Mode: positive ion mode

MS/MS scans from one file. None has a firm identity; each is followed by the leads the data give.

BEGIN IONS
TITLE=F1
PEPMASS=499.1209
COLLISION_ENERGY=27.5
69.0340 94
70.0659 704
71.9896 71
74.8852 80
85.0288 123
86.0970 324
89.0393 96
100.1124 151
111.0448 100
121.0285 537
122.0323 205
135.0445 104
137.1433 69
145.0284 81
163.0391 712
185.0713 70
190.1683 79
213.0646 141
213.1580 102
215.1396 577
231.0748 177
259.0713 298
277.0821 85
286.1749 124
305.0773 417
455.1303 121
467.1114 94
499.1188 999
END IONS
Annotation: Small ions: 100.1124 C6H14N+, 86.0970 C5H12N+, 85.0288 C4H5O2+, 69.0340 C4H5O+. Commonly read as 86.0970 (leucine or isoleucine immonium), though other structures fit.

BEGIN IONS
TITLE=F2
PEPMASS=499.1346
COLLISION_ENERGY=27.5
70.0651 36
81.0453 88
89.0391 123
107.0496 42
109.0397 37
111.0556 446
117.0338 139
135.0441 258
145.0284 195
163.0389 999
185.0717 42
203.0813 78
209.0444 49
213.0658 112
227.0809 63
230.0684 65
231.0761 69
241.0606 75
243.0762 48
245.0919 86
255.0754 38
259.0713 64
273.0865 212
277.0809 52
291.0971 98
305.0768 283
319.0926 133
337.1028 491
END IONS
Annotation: Ion C24H23N2O10+, likely [M+H]+ of C24H22N2O10; structure open. Confidence 0.86.
Peak assignments: 81.0453 C4H5N2+ | 89.0391 C7H5+ | 107.0496 C7H7O+ | 111.0556 C5H7N2O+ | 117.0338 C8H5O+ | 135.0441 C8H7O2+ | 145.0284 C9H5O2+ | 163.0389 C9H7O3+ | 185.0717 C11H9N2O+ | 203.0813 C11H11N2O2+ | 209.0444 C10H9O5+ | 213.0658 C12H9N2O2+ | 227.0809 C13H11N2O2+ | 231.0761 C12H11N2O3+ | 241.0606 C13H9N2O3+ | 243.0762 C13H11N2O3+ | 245.0919 C13H13N2O3+ | 259.0713 C13H11N2O4+ | 273.0865 C14H13N2O4+ | 291.0971 C14H15N2O5+ | 305.0768 C14H13N2O6+ | 319.0926 C15H15N2O6+ | 337.1028 C15H17N2O7+

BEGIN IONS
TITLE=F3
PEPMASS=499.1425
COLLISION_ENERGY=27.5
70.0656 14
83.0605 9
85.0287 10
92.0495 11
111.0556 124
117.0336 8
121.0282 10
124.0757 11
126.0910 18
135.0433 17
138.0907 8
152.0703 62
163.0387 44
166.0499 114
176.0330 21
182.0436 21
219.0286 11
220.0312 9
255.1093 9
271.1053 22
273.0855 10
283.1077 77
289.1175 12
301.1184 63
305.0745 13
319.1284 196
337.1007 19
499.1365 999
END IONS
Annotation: Small ions: 152.0703 C8H10NO2+, 126.0910 C7H12NO+, 124.0757 C7H10NO+, 121.0282 C7H5O2+, 111.0556 C5H7N2O+, 92.0495 C6H6N+, 85.0287 C4H5O2+, 70.0656 C4H8N+.

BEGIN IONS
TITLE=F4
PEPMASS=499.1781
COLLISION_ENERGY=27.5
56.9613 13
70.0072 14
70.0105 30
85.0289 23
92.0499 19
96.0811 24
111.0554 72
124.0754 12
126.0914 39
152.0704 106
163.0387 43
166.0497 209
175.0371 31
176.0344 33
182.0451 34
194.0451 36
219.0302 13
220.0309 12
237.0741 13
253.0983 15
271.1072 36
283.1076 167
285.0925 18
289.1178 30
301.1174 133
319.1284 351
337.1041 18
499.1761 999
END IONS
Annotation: Formula candidates: C19H27N6O10+, score 0.19. Small ions: 166.0497 C8H8NO3+, 152.0704 C8H10NO2+, 126.0914 C7H12NO+, 111.0554 C5H7N2O+, 96.0811 C6H10N+, 92.0499 C6H6N+, 85.0289 C4H5O2+.

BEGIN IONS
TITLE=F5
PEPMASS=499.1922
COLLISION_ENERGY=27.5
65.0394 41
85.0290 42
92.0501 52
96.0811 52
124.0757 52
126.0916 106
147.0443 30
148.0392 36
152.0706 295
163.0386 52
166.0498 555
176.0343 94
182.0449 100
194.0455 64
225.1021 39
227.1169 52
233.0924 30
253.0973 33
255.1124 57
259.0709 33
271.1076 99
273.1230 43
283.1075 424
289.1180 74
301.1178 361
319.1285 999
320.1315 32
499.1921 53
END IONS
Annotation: Ion C22H31N2O11+, likely [M+H]+ of C22H30N2O11; structure open. Confidence 0.83.
Peak assignments: 65.0394 C5H5+ | 85.0290 C4H5O2+ | 92.0501 C6H6N+ | 96.0811 C6H10N+ | 124.0757 C7H10NO+ | 126.0916 C7H12NO+ | 152.0706 C8H10NO2+ | 163.0386 C9H7O3+ | 166.0498 C8H8NO3+ | 176.0343 C9H6NO3+ | 182.0449 C8H8NO4+ | 194.0455 C9H8NO4+ | 255.1124 C15H15N2O2+ | 271.1076 C15H15N2O3+ | 273.1230 C15H17N2O3+ | 289.1180 C15H17N2O4+ | 301.1178 C16H17N2O4+ | 319.1285 C16H19N2O5+ | 499.1921 C22H31N2O11+ (precursor)

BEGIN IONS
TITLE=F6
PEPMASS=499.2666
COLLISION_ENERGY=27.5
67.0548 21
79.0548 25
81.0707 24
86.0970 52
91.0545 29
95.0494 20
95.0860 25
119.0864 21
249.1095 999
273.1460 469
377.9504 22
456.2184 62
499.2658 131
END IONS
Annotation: Best ion formula, uncertain: C27H40NaO7+. Confidence 0.81.
Peak assignments: 249.1095 C12H18NaO4+ | 273.1460 C15H22NaO3+ | 499.2658 C27H40NaO7+ (precursor)

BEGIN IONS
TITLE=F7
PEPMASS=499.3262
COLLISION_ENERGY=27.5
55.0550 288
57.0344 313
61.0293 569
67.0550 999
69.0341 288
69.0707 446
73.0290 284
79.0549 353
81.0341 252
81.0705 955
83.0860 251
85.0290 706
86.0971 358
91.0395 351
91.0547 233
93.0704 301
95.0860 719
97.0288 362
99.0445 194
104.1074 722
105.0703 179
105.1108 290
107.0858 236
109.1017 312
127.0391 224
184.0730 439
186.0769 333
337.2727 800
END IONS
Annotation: Small ions: 127.0391 C6H7O3+, 109.1017 C8H13+, 107.0858 C8H11+, 105.0703 C8H9+, 104.1074 C5H14NO+, 99.0445 C5H7O2+, 97.0288 C5H5O2+, 95.0860 C7H11+, 93.0704 C7H9+, 91.0547 C7H7+, 91.0395 C3H7O3+, 86.0971 C5H12N+, 85.0290 C4H5O2+, 83.0860 C6H11+, 81.0705 C6H9+, 81.0341 C5H5O+, 73.0290 C3H5O2+. Commonly read as 104.1074 (choline), 91.0547 (benzyl or tropylium), though other structures fit.

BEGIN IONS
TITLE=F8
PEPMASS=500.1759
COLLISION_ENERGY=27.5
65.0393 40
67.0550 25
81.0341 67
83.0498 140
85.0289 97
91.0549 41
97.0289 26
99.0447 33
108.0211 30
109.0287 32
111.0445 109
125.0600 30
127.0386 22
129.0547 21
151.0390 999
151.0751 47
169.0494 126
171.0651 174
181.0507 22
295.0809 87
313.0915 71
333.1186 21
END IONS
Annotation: [M+NH4]+ of C22H26O12; a weak lead is COc1cc(C(=O)OCC2OC(Oc3cc(OC)c(O)c(OC)c3)C(O)C(O)C2O)ccc1O or something close to it. Likely class: Tannins. Confidence 0.52.
Peak assignments: 65.0393 C5H5+ | 81.0341 C5H5O+ | 83.0498 C5H7O+ | 85.0289 C4H5O2+ | 91.0549 C7H7+ | 111.0445 C6H7O2+ | 151.0390 C8H7O3+ | 151.0751 C9H11O2+ | 169.0494 C8H9O4+ | 171.0651 C8H11O4+ | 295.0809 C14H15O7+ | 313.0915 C14H17O8+

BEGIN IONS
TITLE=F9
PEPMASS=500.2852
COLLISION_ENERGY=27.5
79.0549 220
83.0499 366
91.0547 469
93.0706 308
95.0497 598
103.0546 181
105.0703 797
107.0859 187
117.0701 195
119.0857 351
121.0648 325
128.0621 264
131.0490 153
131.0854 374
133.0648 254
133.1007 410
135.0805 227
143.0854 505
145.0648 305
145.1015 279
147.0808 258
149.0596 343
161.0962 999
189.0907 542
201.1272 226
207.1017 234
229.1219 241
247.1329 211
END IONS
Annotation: Best ion formula, uncertain: C25H42NO9+. Confidence 0.82.
Peak assignments: 79.0549 C6H7+ | 83.0499 C5H7O+ | 91.0547 C7H7+ | 93.0706 C7H9+ | 95.0497 C6H7O+ | 103.0546 C8H7+ | 105.0703 C8H9+ | 107.0859 C8H11+ | 117.0701 C9H9+ | 119.0857 C9H11+ | 121.0648 C8H9O+ | 128.0621 C10H8+• | 131.0490 C9H7O+ | 131.0854 C10H11+ | 133.0648 C9H9O+ | 133.1007 C10H13+ | 135.0805 C9H11O+ | 143.0854 C11H11+ | 145.0648 C10H9O+ | 145.1015 C11H13+ | 147.0808 C10H11O+ | 149.0596 C9H9O2+ | 161.0962 C11H13O+ | 189.0907 C12H13O2+ | 201.1272 C14H17O+ | 207.1017 C12H15O3+ | 229.1219 C15H17O2+ | 247.1329 C15H19O3+

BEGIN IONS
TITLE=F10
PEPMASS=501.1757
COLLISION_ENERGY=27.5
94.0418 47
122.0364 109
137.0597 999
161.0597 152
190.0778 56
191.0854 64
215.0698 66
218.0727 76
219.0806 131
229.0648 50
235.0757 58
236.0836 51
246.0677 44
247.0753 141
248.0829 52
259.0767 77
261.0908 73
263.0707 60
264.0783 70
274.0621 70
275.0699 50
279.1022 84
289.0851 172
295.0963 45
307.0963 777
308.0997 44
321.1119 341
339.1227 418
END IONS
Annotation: Ion C26H29O10+, likely [M+H]+ of C26H28O10; structure open. Confidence 0.75.
Peak assignments: 122.0364 C7H6O2+• | 137.0597 C8H9O2+ | 161.0597 C10H9O2+ | 191.0854 C15H11+ | 215.0698 C13H11O3+ | 219.0806 C16H11O+ | 229.0648 C17H9O+ | 235.0757 C16H11O2+ | 247.0753 C17H11O2+ | 259.0767 C18H11O2+ | 261.0908 C18H13O2+ | 263.0707 C17H11O3+ | 275.0699 C18H11O3+ | 279.1022 C18H15O3+ | 295.0963 C18H15O4+ | 307.0963 C19H15O4+ | 321.1119 C20H17O4+ | 339.1227 C20H19O5+

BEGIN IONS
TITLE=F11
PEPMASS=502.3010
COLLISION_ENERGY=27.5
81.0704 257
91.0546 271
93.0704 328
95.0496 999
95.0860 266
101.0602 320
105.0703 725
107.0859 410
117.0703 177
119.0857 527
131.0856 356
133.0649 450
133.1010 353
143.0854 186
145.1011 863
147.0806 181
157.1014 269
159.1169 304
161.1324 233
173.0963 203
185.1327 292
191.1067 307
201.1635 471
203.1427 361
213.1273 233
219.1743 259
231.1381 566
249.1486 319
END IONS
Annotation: Ion C25H44NO9+, likely [M+NH4]+ of C25H40O9; structure open. Confidence 0.85.
Peak assignments: 81.0704 C6H9+ | 91.0546 C7H7+ | 93.0704 C7H9+ | 95.0496 C6H7O+ | 95.0860 C7H11+ | 101.0602 C5H9O2+ | 105.0703 C8H9+ | 107.0859 C8H11+ | 117.0703 C9H9+ | 119.0857 C9H11+ | 131.0856 C10H11+ | 133.0649 C9H9O+ | 133.1010 C10H13+ | 143.0854 C11H11+ | 145.1011 C11H13+ | 147.0806 C10H11O+ | 157.1014 C12H13+ | 159.1169 C12H15+ | 161.1324 C12H17+ | 173.0963 C12H13O+ | 185.1327 C14H17+ | 191.1067 C12H15O2+ | 201.1635 C15H21+ | 203.1427 C14H19O+ | 213.1273 C15H17O+ | 219.1743 C15H23O+ | 231.1381 C15H19O2+ | 249.1486 C15H21O3+

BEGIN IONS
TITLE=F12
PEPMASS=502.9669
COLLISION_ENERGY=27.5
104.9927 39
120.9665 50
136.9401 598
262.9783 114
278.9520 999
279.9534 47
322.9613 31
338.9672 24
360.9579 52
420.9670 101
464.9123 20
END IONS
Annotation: Likely inorganic or metal-containing ion. Confidence 0.65.

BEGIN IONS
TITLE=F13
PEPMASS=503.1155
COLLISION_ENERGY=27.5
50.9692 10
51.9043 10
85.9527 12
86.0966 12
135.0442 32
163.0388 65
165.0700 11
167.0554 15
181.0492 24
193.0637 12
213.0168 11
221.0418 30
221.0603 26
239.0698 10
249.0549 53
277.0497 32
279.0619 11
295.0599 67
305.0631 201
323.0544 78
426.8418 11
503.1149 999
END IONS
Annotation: Best ion formula, uncertain: C22H24NaO12+. Confidence 0.84.
Peak assignments: 135.0442 C8H7O2+ | 163.0388 C9H7O3+ | 165.0700 C13H9+ | 167.0554 C5H11O6+ | 181.0492 C9H9O4+ | 213.0168 C10H6NaO4+ | 221.0418 C9H10NaO5+ | 221.0603 C15H9O2+ | 239.0698 C15H11O3+ | 249.0549 C16H9O3+ | 295.0599 C17H11O5+ | 305.0631 C13H14NaO7+ | 503.1149 C22H24NaO12+ (precursor)

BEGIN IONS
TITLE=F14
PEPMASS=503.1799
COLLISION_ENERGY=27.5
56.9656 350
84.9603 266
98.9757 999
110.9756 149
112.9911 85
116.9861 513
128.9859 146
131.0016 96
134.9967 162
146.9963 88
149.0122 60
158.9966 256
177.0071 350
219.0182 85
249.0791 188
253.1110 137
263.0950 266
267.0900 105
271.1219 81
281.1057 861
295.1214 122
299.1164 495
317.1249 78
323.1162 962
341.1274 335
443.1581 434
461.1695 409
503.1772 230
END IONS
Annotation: Losses from the precursor: C2H2O to 461.1695, C6H10O5 to 341.1274, C6H12O6 to 323.1162.

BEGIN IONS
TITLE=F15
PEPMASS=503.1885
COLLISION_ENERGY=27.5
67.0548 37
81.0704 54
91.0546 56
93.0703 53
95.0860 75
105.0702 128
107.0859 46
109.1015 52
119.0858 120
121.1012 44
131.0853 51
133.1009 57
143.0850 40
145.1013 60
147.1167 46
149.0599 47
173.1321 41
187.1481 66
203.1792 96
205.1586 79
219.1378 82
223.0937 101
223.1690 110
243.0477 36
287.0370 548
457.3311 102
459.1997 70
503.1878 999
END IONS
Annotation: Best ion formula, uncertain: C24H32NaO10+. Confidence 0.88.
Peak assignments: 67.0548 C5H7+ | 81.0704 C6H9+ | 91.0546 C7H7+ | 93.0703 C7H9+ | 95.0860 C7H11+ | 105.0702 C8H9+ | 107.0859 C8H11+ | 109.1015 C8H13+ | 119.0858 C9H11+ | 121.1012 C9H13+ | 131.0853 C10H11+ | 133.1009 C10H13+ | 143.0850 C11H11+ | 145.1013 C11H13+ | 147.1167 C11H15+ | 149.0599 C9H9O2+ | 173.1321 C13H17+ | 187.1481 C14H19+ | 203.1792 C15H23+ | 205.1586 C14H21O+ | 219.1378 C14H19O2+ | 223.0937 C10H16NaO4+ | 223.1690 C14H23O2+ | 243.0477 C8H12NaO7+ | 287.0370 C9H12NaO9+ | 459.1997 C23H32NaO8+ (loss of CO2) | 503.1878 C24H32NaO10+ (precursor)

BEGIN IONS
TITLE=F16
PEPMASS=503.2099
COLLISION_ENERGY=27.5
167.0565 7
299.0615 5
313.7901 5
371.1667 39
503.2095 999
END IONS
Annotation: Ion C21H36NaO12+, likely [M+Na]+ of C21H36O12; structure open.

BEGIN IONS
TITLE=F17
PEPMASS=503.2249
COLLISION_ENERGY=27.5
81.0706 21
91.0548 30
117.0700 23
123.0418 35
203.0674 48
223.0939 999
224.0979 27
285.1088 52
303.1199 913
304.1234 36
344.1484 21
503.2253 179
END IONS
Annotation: Best ion formula, uncertain: C25H36NaO9+. Confidence 0.64.
Peak assignments: 203.0674 C10H12NaO3+ | 223.0939 C10H16NaO4+ | 303.1199 C15H20NaO5+ | 503.2253 C25H36NaO9+ (precursor)

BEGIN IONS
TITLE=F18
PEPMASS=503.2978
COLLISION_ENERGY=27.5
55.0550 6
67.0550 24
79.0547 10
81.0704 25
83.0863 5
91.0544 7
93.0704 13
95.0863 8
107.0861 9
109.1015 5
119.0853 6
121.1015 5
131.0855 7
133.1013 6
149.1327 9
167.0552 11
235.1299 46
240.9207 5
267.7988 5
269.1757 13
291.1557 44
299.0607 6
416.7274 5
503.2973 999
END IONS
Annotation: Ion C27H44NaO7+, likely [M+Na]+ of C27H44O7; structure open. Confidence 0.85.
Peak assignments: 55.0550 C4H7+ | 67.0550 C5H7+ | 79.0547 C6H7+ | 81.0704 C6H9+ | 83.0863 C6H11+ | 91.0544 C7H7+ | 93.0704 C7H9+ | 95.0863 C7H11+ | 107.0861 C8H11+ | 109.1015 C8H13+ | 119.0853 C9H11+ | 121.1015 C9H13+ | 131.0855 C10H11+ | 133.1013 C10H13+ | 149.1327 C11H17+ | 167.0552 C5H11O6+ | 235.1299 C12H20NaO3+ | 269.1757 C15H25O4+ | 503.2973 C27H44NaO7+ (precursor)

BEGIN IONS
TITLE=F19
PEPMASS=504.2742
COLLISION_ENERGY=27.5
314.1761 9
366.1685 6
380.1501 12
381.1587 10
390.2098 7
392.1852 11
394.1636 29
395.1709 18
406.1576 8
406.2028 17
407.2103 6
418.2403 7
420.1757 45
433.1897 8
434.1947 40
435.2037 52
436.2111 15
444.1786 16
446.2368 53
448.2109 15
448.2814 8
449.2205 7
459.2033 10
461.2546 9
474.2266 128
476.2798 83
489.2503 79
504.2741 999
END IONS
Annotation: Best ion formula, uncertain: C31H38NO5+. Confidence 0.68.
Chance of each structure for C31H37NO5 [M+H]+: CC=C(CC)Oc1ccc(-c2c(C)c(OC)c(-c3ccc(OC(=CC)CC)c(O)c3)c(C)c2OC)cn1 0.14 | none of these 0.86
Peak assignments: 314.1761 C19H24NO3+ | 380.1501 C22H22NO5+ | 392.1852 C24H26NO4+ | 406.2028 C25H28NO4+ (loss of C6H10O) | 435.2037 C26H29NO5+• | 436.2111 C26H30NO5+ (loss of C5H8) | 448.2109 C27H30NO5+ (loss of C4H8) | 474.2266 C29H32NO5+ (loss of C2H6) | 476.2798 C30H38NO4+ (loss of CO) | 489.2503 C30H35NO5+• | 504.2741 C31H38NO5+ (precursor)
